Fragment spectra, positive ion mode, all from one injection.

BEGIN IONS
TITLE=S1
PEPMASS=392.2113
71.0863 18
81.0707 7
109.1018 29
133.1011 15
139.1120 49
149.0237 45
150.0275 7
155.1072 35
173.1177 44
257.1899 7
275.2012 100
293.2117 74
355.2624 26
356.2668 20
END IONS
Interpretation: Fragments with one fitting formula: 133.1011 C10H13+, 109.1018 C8H13+, 81.0707 C6H9+, 71.0863 C5H11+. RT = 18.8 min

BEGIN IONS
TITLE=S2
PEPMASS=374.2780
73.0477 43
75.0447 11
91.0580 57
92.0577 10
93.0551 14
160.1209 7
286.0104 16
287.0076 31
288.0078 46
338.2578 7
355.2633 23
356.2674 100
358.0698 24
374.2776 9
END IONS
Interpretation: Best ion formula, uncertain: C24H37O3+. What was isolated is the M+1 isotope of that ion. RT = 19.5 min

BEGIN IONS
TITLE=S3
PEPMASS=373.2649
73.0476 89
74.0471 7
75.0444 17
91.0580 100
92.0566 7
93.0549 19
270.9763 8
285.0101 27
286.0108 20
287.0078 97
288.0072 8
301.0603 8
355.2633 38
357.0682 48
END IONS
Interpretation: Fragments with one fitting formula: 93.0549 C3H9O3+, 75.0444 C3H7O2+. RT = 18.6 min

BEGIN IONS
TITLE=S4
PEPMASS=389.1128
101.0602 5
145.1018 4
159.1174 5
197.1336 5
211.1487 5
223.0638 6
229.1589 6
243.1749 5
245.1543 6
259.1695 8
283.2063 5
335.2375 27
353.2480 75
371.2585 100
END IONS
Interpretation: Fragments with one fitting formula: 159.1174 C12H15+, 101.0602 C5H9O2+. RT = 19.0 min

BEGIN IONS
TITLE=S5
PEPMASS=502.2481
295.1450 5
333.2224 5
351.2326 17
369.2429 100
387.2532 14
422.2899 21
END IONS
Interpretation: Ion formula C24H40NO8S+; adduct and structure open. RT = 18.9 min

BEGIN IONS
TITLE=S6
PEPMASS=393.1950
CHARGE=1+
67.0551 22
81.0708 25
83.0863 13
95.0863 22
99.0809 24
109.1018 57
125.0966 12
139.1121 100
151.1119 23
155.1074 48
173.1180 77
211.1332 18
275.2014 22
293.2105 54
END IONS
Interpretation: Fragments with one fitting formula: 173.1180 C9H17O3+, 155.1074 C9H15O2+, 125.0966 C8H13O+, 109.1018 C8H13+, 99.0809 C6H11O+, 95.0863 C7H11+, 83.0863 C6H11+, 81.0708 C6H9+, 67.0551 C5H7+. RT = 19.4 min

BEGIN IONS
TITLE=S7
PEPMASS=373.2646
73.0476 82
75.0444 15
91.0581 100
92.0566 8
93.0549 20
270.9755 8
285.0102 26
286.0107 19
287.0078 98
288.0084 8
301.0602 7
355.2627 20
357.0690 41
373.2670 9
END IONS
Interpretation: Fragments with one fitting formula: 93.0549 C3H9O3+, 75.0444 C3H7O2+. RT = 19.2 min

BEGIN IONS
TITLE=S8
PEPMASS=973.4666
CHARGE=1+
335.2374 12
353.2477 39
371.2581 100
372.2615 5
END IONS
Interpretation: Best ion formula, uncertain: C48H77O16S2+. This ion alone may not settle the call. RT = 19.5 min.
Peak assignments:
335.2374 = C24H31O+
353.2477 = C24H33O2+
371.2581 = C24H35O3+

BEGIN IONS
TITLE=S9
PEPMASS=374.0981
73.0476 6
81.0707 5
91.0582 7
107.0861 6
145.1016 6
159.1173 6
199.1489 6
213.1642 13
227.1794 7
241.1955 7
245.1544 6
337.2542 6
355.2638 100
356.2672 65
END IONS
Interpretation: Fragments with one fitting formula: 159.1173 C12H15+, 145.1016 C11H13+, 107.0861 C8H11+. RT = 20.0 min

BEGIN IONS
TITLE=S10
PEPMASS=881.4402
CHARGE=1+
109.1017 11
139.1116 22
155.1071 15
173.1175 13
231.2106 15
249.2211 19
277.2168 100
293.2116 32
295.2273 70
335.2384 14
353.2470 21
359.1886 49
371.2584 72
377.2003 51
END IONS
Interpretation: Fragments with one fitting formula: 109.1017 C8H13+. RT = 18.8 min

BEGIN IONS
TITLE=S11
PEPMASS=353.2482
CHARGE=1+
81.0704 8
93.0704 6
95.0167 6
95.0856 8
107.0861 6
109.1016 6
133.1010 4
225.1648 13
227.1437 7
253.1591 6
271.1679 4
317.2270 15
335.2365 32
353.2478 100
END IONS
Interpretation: Best ion formula, uncertain: C24H33O2+. Possibly formed in the source. RT = 19.0 min.
Peak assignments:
81.0704 = C6H9+
93.0704 = C7H9+
95.0856 = C7H11+
107.0861 = C8H11+
109.1016 = C8H13+
133.1010 = C10H13+
225.1648 = C17H21+
227.1437 = C16H19O+
253.1591 = C18H21O+
317.2270 = C24H29+ (2 H2O lost)
353.2478 = C24H33O2+ precursor

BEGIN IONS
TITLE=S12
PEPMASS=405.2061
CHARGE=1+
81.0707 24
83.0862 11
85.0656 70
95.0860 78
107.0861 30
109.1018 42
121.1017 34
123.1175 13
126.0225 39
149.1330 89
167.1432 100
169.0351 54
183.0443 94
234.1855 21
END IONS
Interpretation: Fragments with one fitting formula: 149.1330 C11H17+, 123.1175 C9H15+, 121.1017 C9H13+, 109.1018 C8H13+, 107.0861 C8H11+, 95.0860 C7H11+, 85.0656 C5H9O+, 83.0862 C6H11+, 81.0707 C6H9+. Tentative formulas, best first: C18H33N2O6S+ 0.50. RT = 18.9 min

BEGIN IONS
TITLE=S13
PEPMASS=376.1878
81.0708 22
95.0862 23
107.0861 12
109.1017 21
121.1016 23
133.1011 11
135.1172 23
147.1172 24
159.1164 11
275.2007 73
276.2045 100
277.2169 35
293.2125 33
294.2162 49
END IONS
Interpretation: Fragments with one fitting formula: 147.1172 C11H15+, 135.1172 C10H15+, 133.1011 C10H13+, 121.1016 C9H13+, 109.1017 C8H13+, 107.0861 C8H11+, 95.0862 C7H11+, 81.0708 C6H9+. RT = 18.8 min

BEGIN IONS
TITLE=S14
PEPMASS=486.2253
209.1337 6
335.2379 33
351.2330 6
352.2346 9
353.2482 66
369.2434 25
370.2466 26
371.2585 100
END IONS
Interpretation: Best ion formula, uncertain: C24H37O8S+. What was isolated is the M+1 isotope of that ion. RT = 18.9 min

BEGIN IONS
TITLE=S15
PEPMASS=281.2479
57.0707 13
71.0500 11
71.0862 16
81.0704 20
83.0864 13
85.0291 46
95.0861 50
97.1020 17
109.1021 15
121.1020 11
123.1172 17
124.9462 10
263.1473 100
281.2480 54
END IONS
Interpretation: Ion formula C18H33O2+; adduct and structure open. RT = 19.3 min.
Peak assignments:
57.0707 = C4H9+
71.0500 = C4H7O+
71.0862 = C5H11+
81.0704 = C6H9+
83.0864 = C6H11+
85.0291 = C4H5O2+
95.0861 = C7H11+
97.1020 = C7H13+
109.1021 = C8H13+
121.1020 = C9H13+
123.1172 = C9H15+
281.2480 = C18H33O2+ precursor

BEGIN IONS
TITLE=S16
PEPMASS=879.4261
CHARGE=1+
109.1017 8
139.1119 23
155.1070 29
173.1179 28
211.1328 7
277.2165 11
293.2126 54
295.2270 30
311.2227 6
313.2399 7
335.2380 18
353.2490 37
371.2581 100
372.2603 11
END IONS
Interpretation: Fragments with one fitting formula: 173.1179 C9H17O3+, 109.1017 C8H13+. RT = 19.4 min

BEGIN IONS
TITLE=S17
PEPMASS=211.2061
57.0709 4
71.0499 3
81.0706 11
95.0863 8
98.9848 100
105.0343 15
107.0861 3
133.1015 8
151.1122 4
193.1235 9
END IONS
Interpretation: Best ion formula, uncertain: C14H27O+. The call may need more than this one scan. Some main peaks are unassigned, so the spectrum may be mixed. RT = 19.4 min

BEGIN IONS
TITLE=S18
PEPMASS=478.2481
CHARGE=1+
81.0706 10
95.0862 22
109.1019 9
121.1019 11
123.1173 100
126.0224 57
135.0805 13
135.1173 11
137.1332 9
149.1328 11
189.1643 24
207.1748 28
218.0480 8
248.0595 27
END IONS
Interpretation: Best ion formula, uncertain: C22H40NO8S+. RT = 18.9 min.
Peak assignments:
81.0706 = C6H9+
95.0862 = C7H11+
109.1019 = C8H13+
121.1019 = C9H13+
123.1173 = C9H15+
126.0224 = C2H8NO3S+
135.0805 = C9H11O+
135.1173 = C10H15+
137.1332 = C10H17+
149.1328 = C11H17+
189.1643 = C14H21+
207.1748 = C14H23O+
248.0595 = C9H14NO5S+

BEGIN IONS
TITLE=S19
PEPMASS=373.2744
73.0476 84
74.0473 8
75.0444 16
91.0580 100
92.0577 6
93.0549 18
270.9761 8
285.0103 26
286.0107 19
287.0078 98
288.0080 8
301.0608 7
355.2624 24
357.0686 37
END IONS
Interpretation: Best ion formula, uncertain: C24H37O3+. Some main peaks are unassigned, so the spectrum may be mixed. RT = 19.0 min

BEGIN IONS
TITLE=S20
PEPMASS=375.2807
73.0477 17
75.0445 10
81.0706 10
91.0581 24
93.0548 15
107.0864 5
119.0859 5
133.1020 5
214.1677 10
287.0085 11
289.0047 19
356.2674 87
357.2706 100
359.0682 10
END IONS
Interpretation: Mass differences fit H2O to 357.2706. Fragments with one fitting formula: 133.1020 C10H13+, 119.0859 C9H11+, 107.0864 C8H11+, 93.0548 C3H9O3+, 81.0706 C6H9+, 75.0445 C3H7O2+. RT = 19.6 min

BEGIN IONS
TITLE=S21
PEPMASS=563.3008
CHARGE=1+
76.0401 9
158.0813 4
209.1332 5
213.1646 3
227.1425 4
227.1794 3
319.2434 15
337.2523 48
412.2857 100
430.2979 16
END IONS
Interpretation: Tentatively CC(CCC(=O)NCC(=O)O)C1CCC2C3C(O)CC4CC(OS(=O)(=O)O)CCC4(C)C3CC(O)C12C or a related isomer (C26H43NO9S, [M+NH4]+). Class: Steroids and steroid derivatives. RT = 18.5 min.
Peak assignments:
76.0401 = C2H6NO2+
158.0813 = C7H12NO3+
337.2523 = C16H37N2O3S+
412.2857 = C23H40O6+•
Ranked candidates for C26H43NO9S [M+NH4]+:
CC(CCC(=O)NCC(=O)O)C1CCC2C3C(O)CC4CC(OS(=O)(=O)O)CCC4(C)C3CC(O)C12C 13%
CC(CCC(=O)NCC(=O)O)C1CCC2C3C(OS(=O)(=O)O)CC4CC(O)CCC4(C)C3CC(O)C12C 8%
something else 79%

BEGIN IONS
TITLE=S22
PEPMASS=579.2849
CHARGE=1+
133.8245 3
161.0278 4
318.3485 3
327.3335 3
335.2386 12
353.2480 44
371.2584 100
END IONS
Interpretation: Tentative formulas, best first: C27H47O11S+ 0.45. RT = 19.3 min

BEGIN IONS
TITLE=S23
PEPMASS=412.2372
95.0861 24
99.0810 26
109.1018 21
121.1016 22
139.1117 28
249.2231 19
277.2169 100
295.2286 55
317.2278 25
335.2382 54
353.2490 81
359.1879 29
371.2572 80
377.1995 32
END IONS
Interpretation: Fragments with one fitting formula: 121.1016 C9H13+, 109.1018 C8H13+, 99.0810 C6H11O+, 95.0861 C7H11+. RT = 18.8 min

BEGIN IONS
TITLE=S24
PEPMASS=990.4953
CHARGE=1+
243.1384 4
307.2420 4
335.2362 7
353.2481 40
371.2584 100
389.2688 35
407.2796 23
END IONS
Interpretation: Ion C48H80NO16S2+, likely [2M+NH4]+ of C24H38O8S; structure open. This ion alone may not settle the call. RT = 18.5 min.
Peak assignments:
243.1384 = C16H19O2+
353.2481 = C24H33O2+
371.2584 = C24H35O3+
389.2688 = C24H37O4+

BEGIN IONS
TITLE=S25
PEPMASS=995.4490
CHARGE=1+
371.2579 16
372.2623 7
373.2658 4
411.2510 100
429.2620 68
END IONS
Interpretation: Best ion formula, uncertain: C48H76NaO16S2+. This ion alone may not settle the call. RT = 19.5 min.
Peak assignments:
371.2579 = C22H36NaO3+
411.2510 = C24H36NaO4+

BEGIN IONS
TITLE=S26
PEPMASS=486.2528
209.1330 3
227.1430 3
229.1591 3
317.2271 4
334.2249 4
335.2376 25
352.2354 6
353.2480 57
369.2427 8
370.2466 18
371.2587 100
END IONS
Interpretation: No annotation. RT = 18.9 min

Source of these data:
Species: Mus musculus
MS platform: Q-Exactive
Study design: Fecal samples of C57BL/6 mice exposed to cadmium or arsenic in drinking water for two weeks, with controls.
Sample: method: nanoLC Q-Exactive positive DDA; strain: C57BL/6; material: feces; medium: drinking water; time: 2 weeks exposure
Project: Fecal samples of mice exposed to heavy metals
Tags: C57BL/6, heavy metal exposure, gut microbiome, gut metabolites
